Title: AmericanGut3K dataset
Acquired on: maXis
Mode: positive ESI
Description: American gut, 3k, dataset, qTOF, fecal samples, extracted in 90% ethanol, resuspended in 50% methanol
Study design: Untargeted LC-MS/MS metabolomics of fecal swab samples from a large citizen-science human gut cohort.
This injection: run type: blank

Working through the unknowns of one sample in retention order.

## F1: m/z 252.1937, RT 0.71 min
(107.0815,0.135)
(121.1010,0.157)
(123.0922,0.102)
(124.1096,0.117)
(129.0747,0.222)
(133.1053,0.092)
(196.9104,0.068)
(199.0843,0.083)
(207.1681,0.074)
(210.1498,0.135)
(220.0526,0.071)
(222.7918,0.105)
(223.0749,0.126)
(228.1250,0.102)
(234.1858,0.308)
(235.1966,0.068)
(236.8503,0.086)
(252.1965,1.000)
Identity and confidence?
Low-mass fragments fit 121.1010 C9H13+. No formula scored well. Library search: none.

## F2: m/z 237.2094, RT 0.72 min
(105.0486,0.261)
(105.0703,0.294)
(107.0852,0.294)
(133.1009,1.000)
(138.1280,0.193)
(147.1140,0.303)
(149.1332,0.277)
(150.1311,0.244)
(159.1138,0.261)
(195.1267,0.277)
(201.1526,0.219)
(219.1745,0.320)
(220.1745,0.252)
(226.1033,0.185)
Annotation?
Low-mass fragments fit 138.1280 C9H16N+. No formula scored well. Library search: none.

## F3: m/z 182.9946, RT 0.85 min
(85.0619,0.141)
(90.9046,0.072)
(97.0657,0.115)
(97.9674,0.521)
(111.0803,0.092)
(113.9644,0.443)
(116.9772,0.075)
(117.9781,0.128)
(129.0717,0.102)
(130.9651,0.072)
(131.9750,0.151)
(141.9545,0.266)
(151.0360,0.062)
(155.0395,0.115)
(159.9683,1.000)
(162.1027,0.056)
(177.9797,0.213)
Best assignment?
Likely inorganic or metal-containing ion. (p = 0.80)

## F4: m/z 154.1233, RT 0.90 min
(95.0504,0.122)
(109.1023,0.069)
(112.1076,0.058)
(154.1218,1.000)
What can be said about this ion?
Best ion formula, uncertain: C9H16NO+. This scan alone may not settle the call.

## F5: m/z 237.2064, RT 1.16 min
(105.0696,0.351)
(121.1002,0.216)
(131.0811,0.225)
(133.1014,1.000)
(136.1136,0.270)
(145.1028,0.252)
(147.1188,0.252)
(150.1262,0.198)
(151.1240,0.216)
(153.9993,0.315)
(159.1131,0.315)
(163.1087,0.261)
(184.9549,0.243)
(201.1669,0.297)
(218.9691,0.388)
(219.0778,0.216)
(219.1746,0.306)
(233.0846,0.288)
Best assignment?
No formula scored well. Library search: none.

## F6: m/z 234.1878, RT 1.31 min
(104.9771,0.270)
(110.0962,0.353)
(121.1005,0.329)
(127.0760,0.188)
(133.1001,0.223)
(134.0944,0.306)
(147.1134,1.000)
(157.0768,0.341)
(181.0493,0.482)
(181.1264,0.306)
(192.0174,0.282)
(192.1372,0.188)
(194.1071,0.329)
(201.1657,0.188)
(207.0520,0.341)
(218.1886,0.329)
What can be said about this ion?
No formula scored well. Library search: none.

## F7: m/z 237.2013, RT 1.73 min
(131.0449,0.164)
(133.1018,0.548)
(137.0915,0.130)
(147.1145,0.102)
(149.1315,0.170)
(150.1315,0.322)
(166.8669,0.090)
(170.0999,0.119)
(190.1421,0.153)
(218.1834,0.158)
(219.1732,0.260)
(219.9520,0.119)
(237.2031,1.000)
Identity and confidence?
No formula scored well. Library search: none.

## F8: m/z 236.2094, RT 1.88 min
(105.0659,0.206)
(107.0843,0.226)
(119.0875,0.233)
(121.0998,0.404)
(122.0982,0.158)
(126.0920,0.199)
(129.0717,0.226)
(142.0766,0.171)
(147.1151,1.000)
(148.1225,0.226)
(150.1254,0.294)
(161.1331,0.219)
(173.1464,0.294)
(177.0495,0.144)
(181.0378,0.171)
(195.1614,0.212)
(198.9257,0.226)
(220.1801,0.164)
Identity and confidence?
No formula scored well. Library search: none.

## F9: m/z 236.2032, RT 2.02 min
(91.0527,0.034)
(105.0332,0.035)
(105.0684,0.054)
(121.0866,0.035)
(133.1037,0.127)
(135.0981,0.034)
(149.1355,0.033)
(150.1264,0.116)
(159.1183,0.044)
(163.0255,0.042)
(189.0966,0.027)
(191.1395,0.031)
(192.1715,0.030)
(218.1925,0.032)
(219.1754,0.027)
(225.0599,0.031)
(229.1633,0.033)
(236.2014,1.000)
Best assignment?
Precursor loses NH3 to 219.1754, H2O to 218.1925. No formula scored well. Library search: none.

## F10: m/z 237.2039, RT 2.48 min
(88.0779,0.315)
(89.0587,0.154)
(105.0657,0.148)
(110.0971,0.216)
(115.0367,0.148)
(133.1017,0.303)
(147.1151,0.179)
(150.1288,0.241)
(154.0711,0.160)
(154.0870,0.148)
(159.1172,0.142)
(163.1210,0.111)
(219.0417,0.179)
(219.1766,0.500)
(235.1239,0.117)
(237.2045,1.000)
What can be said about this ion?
No formula scored well. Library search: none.

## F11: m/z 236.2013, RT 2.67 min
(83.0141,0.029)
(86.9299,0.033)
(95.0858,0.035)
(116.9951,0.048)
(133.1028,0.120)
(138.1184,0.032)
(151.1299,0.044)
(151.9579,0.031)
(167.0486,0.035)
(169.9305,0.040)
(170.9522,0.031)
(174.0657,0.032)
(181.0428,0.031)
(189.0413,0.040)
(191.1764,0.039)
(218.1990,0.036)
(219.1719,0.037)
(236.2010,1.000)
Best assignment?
Best ion formula, uncertain: C15H26NO+. This scan alone may not settle the call.

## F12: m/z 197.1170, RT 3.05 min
(84.9616,0.063)
(93.0686,0.057) (C7H9+ loss of C4H8O3)
(107.0838,0.057)
(108.0935,0.061)
(125.0254,0.063)
(127.0153,0.082)
(133.1005,0.311) (C10H13+ loss of CH2O2 + H2O)
(134.1062,0.055)
(135.1156,0.177) (C10H15+ loss of CH2O3)
(137.0928,0.053)
(153.0187,0.055)
(156.1382,0.067)
(156.9282,0.067)
(156.9880,0.059)
(179.1061,0.649) (C11H15O2+ loss of H2O)
(180.0843,0.069)
(192.9829,0.095)
(197.1172,1.000) (C11H17O3+ precursor)
Annotation?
[M+H]+ of C11H16O3; best candidate, uncertain: Loliolide, CC1(C)CC(O)CC2(C)OC(=O)C=C12. (p = 0.57).
Chance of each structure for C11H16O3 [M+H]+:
- 0.57 Loliolide, CC1(C)CC(O)CC2(C)OC(=O)C=C12
- 0.43 not listed

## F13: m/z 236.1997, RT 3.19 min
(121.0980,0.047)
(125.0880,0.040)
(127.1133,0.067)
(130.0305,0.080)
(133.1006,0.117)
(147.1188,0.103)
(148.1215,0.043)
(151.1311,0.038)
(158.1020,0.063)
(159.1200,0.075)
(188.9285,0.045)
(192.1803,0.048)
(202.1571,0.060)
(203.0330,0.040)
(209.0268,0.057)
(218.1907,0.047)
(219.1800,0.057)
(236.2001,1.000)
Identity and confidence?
Best ion formula, uncertain: C15H26NO+. This scan alone may not settle the call.

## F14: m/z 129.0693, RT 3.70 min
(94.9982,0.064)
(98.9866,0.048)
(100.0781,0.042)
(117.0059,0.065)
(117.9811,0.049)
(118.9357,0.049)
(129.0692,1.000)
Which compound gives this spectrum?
Best ion formula, uncertain: C10H9+. This scan alone may not settle the call.

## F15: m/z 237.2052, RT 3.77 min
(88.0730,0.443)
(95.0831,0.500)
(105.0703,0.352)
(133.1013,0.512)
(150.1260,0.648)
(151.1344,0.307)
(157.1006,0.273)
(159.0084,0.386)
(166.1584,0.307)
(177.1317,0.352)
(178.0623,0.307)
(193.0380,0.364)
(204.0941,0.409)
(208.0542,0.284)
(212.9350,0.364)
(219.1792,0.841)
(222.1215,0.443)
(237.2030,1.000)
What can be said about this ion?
Low-mass fragments fit 166.1584 C11H20N+. No formula scored well. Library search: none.
